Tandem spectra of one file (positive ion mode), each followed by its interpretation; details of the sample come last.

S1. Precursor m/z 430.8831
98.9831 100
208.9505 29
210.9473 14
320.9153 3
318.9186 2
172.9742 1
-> Likely inorganic or metal-containing ion. tR 76.4 min.

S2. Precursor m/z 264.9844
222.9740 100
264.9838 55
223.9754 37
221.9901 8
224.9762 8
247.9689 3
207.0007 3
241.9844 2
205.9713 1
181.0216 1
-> Likely inorganic or metal-containing ion. tR 77.7 min.

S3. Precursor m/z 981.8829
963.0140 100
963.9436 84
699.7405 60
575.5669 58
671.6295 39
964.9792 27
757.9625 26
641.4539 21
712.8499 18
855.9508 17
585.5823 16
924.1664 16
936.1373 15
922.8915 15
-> Best ion formula, uncertain: C59H117N2O8+. This ion alone may not settle the call. tR 72.7 min.

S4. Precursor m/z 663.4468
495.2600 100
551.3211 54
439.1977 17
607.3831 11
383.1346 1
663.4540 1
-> Precursor loses C4H8 to 607.3831. Candidate ion formulas, none certain: C38H63O9+, score 0.75. If right, neutral C38H62O9, [M+H]+. Assuming C38H63O9+: peaks explained: 607.3831 C34H55O9+, 551.3211 C30H47O9+, 495.2600 C26H39O9+, 439.1977 C22H31O9+. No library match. tR 77.0 min.

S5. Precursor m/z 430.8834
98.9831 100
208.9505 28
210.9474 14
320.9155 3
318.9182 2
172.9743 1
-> Likely inorganic or metal-containing ion. tR 77.4 min.

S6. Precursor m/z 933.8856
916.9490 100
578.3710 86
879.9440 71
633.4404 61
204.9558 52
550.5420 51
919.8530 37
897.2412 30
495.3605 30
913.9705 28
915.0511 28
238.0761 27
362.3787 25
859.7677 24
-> Best ion formula, uncertain: C60H117O6+. This scan alone may not settle the call. tR 73.5 min.

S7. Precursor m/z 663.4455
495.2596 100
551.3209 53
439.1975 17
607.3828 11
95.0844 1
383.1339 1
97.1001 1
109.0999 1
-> Precursor loses C4H8 to 607.3828. Candidate ion formulas, none certain: C38H63O9+, score 0.54. If right, neutral C38H62O9, [M+H]+. Assuming C38H63O9+: main product ions: 607.3828 C34H55O9+, 551.3209 C30H47O9+, 495.2596 C26H39O9+, 439.1975 C22H31O9+. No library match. tR 72.8 min.

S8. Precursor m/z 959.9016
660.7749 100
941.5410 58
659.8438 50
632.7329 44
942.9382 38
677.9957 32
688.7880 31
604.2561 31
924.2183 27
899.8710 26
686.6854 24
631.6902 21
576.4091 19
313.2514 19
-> Best ion formula, uncertain: C62H119O6+. This ion alone may not settle the call. tR 73.4 min.

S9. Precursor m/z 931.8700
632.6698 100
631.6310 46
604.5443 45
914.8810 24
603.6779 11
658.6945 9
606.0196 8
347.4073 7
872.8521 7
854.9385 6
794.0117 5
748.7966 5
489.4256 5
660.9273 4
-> Best ion formula, uncertain: C60H115O6+. This ion alone may not settle the call. tR 72.8 min.

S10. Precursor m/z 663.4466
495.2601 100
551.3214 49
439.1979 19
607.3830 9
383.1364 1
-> Candidate ion formulas, none certain: C38H63O9+, score 0.73. If right, neutral C38H62O9, [M+H]+. Assuming C38H63O9+: fragments: 607.3830 C34H55O9+, 551.3214 C30H47O9+, 495.2601 C26H39O9+, 439.1979 C22H31O9+. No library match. tR 74.9 min.

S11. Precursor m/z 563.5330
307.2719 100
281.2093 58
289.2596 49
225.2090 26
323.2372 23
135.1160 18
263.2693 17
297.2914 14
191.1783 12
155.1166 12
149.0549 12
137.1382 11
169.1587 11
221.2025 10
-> Fragments with one fitting formula: 135.1160 C10H15+. No formula scored well. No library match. tR 72.9 min.

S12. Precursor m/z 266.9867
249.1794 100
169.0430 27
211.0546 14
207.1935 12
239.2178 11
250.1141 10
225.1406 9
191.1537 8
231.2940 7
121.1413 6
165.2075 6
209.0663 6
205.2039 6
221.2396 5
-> Likely inorganic or metal-containing ion. This scan alone may not settle the call. tR 75.3 min.

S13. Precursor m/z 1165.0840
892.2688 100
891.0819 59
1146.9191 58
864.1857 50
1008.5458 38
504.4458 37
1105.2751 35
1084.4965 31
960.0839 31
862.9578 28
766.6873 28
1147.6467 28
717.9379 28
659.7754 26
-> Best ion formula, uncertain: C76H142NO6+. tR 75.0 min.

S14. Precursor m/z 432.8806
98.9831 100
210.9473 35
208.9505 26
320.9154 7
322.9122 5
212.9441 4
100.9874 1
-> Likely inorganic or metal-containing ion. tR 77.2 min.

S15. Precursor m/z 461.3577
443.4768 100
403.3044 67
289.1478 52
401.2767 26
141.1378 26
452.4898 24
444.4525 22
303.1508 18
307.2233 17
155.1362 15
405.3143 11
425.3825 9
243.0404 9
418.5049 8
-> Fragments with one fitting formula: 141.1378 C8H17N2+. No formula scored well. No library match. tR 77.2 min.

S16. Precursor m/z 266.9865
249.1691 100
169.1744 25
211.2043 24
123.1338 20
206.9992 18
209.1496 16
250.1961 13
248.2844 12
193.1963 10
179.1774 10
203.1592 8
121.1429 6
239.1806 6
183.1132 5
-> Likely inorganic or metal-containing ion. This scan alone may not settle the call. tR 76.3 min.

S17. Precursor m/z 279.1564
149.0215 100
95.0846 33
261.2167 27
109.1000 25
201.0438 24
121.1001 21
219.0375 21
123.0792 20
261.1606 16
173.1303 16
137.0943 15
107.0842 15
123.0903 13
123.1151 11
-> Best ion formula, uncertain: C14H24NaO4+. tR 77.2 min.

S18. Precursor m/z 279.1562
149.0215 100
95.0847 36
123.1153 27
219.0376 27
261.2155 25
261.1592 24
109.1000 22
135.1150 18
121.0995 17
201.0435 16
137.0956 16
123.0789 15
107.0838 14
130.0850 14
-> Fragments with one fitting formula: 95.0847 C7H11+. No formula scored well. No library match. tR 76.2 min.

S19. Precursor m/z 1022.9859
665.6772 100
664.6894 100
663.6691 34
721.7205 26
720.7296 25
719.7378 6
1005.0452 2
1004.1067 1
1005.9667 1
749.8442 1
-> Best ion formula, uncertain: C65H130NO6+. The selected precursor is its M+2 isotope peak. tR 75.2 min.

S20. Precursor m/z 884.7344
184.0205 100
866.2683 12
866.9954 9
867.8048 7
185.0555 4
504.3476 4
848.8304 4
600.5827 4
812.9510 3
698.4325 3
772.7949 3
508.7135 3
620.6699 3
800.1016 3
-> Best ion formula, uncertain: C52H101NO7P+. The selected precursor is its M+2 isotope peak. tR 75.9 min.

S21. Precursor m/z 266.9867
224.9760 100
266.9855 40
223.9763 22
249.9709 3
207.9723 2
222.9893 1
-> Likely inorganic or metal-containing ion. tR 77.3 min.

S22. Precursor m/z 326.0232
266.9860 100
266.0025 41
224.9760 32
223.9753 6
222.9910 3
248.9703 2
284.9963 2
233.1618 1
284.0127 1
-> Likely inorganic or metal-containing ion. tR 76.5 min.

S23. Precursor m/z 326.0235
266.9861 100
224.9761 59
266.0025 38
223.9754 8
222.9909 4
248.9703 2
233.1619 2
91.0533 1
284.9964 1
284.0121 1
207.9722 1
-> Likely inorganic or metal-containing ion. tR 75.5 min.

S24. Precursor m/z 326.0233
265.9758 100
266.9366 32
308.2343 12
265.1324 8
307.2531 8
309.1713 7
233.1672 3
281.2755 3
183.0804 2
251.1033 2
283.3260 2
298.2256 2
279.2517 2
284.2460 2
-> Likely inorganic or metal-containing ion. This scan alone may not settle the call. tR 77.5 min.

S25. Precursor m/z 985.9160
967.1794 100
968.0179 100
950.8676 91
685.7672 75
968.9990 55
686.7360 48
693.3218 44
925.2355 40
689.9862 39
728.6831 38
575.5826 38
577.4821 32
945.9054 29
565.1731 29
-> Best ion formula, uncertain: C64H121O6+. This ion alone may not settle the call. tR 73.4 min.

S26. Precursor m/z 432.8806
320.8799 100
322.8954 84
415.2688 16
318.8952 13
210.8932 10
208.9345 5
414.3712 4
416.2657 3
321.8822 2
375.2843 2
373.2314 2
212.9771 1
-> Likely inorganic or metal-containing ion. tR 76.2 min.

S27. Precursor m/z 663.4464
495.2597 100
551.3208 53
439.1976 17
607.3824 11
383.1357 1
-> Precursor loses C4H8 to 607.3824. Candidate ion formulas, none certain: C38H63O9+, score 0.74. If right, neutral C38H62O9, [M+H]+. Assuming C38H63O9+: main product ions: 607.3824 C34H55O9+, 551.3208 C30H47O9+, 495.2597 C26H39O9+, 439.1976 C22H31O9+. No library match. tR 76.0 min.

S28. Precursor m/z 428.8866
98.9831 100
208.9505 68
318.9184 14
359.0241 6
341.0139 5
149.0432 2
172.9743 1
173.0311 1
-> Likely inorganic or metal-containing ion. tR 78.1 min.

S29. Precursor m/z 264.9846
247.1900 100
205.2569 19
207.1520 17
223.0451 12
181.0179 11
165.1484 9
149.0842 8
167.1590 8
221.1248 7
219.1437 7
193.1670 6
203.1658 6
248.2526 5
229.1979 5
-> Likely inorganic or metal-containing ion. This scan alone may not settle the call. tR 76.7 min.

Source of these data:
Source: Homo sapiens
Mass spectrometer: LTQ Orbitrap Velos
Study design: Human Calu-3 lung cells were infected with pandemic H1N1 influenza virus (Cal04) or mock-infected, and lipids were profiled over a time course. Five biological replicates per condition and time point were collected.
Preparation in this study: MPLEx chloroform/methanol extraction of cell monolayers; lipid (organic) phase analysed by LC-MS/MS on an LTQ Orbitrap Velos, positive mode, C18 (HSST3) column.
Time: 48 h
Extract: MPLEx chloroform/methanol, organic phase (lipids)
Strain: Calu-3
Method: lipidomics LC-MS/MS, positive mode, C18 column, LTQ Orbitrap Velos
Treatment: mock infection
Material: cultured lung cells, lipid extract
Title: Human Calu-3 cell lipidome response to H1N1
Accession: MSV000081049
